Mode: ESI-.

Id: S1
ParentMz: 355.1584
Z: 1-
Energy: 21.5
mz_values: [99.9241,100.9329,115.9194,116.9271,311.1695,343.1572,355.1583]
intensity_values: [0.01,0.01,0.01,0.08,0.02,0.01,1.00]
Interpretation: Probably not a sample metabolite as such: iron adduct ion, FeC17H31O4-. (p = 0.54). RT 406 s.

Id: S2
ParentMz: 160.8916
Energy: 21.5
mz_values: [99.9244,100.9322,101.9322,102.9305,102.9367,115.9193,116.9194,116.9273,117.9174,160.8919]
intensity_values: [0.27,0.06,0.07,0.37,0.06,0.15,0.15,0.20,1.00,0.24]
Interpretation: Likely inorganic or metal-containing ion. (p = 0.80) The spectrum may be mixed. RT 407 s.

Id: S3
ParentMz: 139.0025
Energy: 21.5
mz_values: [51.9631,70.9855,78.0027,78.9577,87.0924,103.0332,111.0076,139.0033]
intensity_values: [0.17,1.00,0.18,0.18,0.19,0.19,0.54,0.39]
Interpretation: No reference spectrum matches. No confident formula. Mass differences fit CO to 111.0076. RT 423 s.

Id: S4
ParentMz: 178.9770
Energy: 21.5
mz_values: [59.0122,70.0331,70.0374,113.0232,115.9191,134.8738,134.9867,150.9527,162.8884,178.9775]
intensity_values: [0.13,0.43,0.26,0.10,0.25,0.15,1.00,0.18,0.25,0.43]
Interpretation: Likely inorganic or metal-containing ion. (p = 0.80). RT 435 s.

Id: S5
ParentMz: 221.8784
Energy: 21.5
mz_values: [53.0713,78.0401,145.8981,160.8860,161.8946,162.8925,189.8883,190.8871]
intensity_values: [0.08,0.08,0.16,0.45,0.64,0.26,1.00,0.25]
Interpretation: Likely inorganic or metal-containing ion. (p = 0.80). RT 488 s.

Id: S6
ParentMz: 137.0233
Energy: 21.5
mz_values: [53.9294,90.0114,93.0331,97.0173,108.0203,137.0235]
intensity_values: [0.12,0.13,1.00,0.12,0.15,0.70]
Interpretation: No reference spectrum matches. No confident formula. Mass differences fit CO2 to 93.0331. The spectrum may be mixed. RT 479 s.

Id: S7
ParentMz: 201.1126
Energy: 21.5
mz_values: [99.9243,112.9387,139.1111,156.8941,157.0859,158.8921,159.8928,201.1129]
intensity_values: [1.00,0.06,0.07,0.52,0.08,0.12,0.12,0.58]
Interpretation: Likely inorganic or metal-containing ion. (p = 0.80) The spectrum may be mixed. RT 485 s.

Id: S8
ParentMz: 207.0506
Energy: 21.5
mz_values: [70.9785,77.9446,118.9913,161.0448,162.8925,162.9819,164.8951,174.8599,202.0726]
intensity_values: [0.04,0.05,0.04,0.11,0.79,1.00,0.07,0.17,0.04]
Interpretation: Likely inorganic or metal-containing ion. (p = 0.80) The spectrum may be mixed. RT 467 s.

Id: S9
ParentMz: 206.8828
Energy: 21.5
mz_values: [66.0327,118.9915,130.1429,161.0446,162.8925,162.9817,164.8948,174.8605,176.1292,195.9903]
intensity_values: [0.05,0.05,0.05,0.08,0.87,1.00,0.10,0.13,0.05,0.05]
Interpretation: Likely inorganic or metal-containing ion. (p = 0.80) The spectrum may be mixed. RT 443 s.

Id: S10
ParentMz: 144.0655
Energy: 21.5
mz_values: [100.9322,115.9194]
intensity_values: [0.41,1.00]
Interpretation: Likely inorganic or metal-containing ion. (p = 0.80). RT 429 s.

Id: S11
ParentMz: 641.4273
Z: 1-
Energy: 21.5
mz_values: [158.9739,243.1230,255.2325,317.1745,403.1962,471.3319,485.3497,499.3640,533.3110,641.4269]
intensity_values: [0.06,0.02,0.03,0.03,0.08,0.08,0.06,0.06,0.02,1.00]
ion: [null,"C12H19O5-","C16H31O2-",null,"C19H31O9-","C26H47O7-","C27H49O7-","C28H51O7-",null,"C35H61O10- (precursor)"]
Interpretation: Best ion formula, uncertain: C35H61O10-. RT 471 s.

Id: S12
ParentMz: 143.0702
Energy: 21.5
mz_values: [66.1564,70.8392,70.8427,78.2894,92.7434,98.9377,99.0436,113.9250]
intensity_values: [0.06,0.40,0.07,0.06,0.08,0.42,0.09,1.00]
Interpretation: Likely inorganic or metal-containing ion. A better scan would help confirm this. (p = 0.78) The spectrum may be mixed. RT 456 s.

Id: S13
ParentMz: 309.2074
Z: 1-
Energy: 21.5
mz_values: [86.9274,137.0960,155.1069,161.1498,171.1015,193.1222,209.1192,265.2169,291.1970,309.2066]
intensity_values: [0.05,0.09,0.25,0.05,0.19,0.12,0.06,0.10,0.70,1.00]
ion: [null,null,"C9H15O2-",null,null,null,"C12H17O3-","C17H29O2- loss of CO2","C18H27O3- loss of H2O","C18H29O4- (precursor)"]
Interpretation: Composition C18H29O4-; not identified further. A better scan would help confirm this. (p = 0.98). RT 456 s.

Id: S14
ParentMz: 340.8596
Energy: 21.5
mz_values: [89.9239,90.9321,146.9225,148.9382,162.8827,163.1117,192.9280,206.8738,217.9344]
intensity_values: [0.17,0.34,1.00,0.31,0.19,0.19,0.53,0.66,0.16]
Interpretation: Likely inorganic or metal-containing ion. (p = 0.80). RT 409 s.

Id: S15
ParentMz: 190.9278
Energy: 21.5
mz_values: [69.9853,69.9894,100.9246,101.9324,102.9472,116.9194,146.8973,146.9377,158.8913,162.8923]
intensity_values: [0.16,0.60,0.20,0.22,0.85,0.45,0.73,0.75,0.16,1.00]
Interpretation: Likely inorganic or metal-containing ion. (p = 0.80) The spectrum may be mixed. RT 418 s.

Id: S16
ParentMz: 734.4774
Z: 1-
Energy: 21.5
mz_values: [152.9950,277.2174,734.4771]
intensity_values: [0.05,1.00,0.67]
ion: ["C3H6O5P-","C18H29O2-","C41H69NO8P- (precursor)"]
Interpretation: Ion C41H69NO8P-, likely [M-H]- of C41H70NO8P; structure open. Likely class: Glycerophospholipids. (p = 0.86). RT 508 s.
Possible structures for C41H70NO8P [M-H]- (probability): CCC=CCC=CCC=CCCCCCCCC(=O)OCC(O)COP(=O)(O)OCCNC(=O)CCCCC=CCC=CCC=CCCCCC, p=30%; CCC=CCC=CCC=CCCCCCCCC(=O)NCCOP(=O)(O)OCC(O)COC(=O)CCCCC=CCC=CCC=CCCCCC, p=6%; none of these, p=64%

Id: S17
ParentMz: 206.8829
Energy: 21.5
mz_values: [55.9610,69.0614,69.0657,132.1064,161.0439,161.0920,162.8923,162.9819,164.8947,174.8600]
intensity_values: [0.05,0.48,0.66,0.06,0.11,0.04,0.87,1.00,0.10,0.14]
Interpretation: Likely inorganic or metal-containing ion. (p = 0.80) The spectrum may be mixed. RT 479 s.

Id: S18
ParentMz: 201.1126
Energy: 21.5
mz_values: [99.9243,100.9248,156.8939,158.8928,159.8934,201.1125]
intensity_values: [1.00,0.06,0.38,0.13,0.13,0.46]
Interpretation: Likely inorganic or metal-containing ion. (p = 0.80) The spectrum may be mixed. RT 424 s.

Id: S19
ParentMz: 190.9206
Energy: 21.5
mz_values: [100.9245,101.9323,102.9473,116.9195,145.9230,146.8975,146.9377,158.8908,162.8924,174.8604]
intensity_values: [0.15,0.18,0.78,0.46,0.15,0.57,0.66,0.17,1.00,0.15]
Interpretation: Likely inorganic or metal-containing ion. (p = 0.80) The spectrum may be mixed. RT 418 s.

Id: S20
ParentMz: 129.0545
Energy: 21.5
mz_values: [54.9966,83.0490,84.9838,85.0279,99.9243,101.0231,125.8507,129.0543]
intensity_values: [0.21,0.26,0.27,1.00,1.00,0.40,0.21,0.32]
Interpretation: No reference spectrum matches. No confident formula. Mass differences fit C2H4 to 101.0231. The spectrum may be mixed. RT 419 s.

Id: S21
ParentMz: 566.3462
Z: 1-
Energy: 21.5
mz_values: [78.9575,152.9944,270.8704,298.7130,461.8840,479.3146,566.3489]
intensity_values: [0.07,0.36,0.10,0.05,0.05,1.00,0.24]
ion: [null,null,null,null,null,"C24H48O7P- loss of C3H5NO2","C27H53NO9P- (precursor)"]
Interpretation: Ion C27H53NO9P-, likely [M-H]- of C27H54NO9P; structure open. Likely class: Glycerophospholipids. (p = 0.98). RT 438 s.

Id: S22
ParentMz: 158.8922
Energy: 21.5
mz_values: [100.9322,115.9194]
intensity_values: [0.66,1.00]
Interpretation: Likely inorganic or metal-containing ion. (p = 0.80) The spectrum may be mixed. RT 471 s.

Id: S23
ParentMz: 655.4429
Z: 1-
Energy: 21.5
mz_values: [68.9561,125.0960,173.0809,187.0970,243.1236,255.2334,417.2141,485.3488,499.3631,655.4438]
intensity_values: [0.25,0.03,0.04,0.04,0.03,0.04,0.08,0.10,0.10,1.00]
ion: [null,null,"C8H13O4-","C9H15O4-","C12H19O5-","C16H31O2-","C20H33O9-","C27H49O7-","C28H51O7-","C36H63O10- (precursor)"]
Interpretation: Composition C36H63O10-; not identified further. Likely class: Glycerolipids. (p = 0.99). RT 495 s.

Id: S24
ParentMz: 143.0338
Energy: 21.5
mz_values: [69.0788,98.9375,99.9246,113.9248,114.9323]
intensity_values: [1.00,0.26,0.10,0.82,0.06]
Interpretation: Likely inorganic or metal-containing ion. A better scan would help confirm this. (p = 0.78) The spectrum may be mixed. RT 460 s.

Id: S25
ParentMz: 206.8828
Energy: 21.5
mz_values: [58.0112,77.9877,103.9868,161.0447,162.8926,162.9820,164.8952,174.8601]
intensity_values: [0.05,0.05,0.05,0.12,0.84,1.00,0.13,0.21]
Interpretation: Likely inorganic or metal-containing ion. (p = 0.80) The spectrum may be mixed. RT 511 s.

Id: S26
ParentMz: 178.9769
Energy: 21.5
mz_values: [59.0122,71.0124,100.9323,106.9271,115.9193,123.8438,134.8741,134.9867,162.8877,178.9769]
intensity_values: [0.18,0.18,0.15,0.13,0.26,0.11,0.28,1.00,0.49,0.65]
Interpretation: Likely inorganic or metal-containing ion. (p = 0.80) The spectrum may be mixed. RT 500 s.

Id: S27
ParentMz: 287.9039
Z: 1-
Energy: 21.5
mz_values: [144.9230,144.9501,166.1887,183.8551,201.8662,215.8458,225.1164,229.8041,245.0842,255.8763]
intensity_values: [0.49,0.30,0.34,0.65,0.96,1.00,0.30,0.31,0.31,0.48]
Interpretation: Likely inorganic or metal-containing ion. (p = 0.65). RT 434 s.

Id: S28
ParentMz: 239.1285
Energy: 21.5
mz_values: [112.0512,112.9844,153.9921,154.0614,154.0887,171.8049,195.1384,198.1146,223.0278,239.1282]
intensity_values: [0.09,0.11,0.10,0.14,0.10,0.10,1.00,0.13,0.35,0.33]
ion: [null,null,null,null,null,null,"C12H19O2- loss of CO2",null,null,"C13H19O4- (precursor)"]
Interpretation: Ion C13H19O4-, likely [M-H]- of C13H20O4; structure open. A better scan would help confirm this. (p = 0.84). RT 458 s.

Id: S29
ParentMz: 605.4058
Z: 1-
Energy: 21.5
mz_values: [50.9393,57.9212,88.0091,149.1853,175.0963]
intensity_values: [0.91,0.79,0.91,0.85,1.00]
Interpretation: Best ion formula, uncertain: C35H57O8-. A better scan would help confirm this. Some main peaks are unassigned, so the spectrum may be mixed. RT 495 s.

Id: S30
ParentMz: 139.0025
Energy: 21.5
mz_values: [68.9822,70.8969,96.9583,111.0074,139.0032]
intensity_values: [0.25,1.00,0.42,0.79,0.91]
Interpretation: Likely inorganic or metal-containing ion. (p = 0.65). RT 519 s.

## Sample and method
Source: Solanum lycopersicum
MS platform: Thermo Q Exactive Plus Orbitrap
Preparation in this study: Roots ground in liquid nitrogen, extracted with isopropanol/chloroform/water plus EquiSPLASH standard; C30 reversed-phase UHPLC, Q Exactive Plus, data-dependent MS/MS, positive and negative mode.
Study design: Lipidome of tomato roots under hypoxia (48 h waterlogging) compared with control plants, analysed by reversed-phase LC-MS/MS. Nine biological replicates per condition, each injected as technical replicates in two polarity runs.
Method: C30 reversed phase, negative mode
Strain: Moneymaker
Extract: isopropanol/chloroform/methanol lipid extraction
Treatment: control (no waterlogging)
Material: roots
Project: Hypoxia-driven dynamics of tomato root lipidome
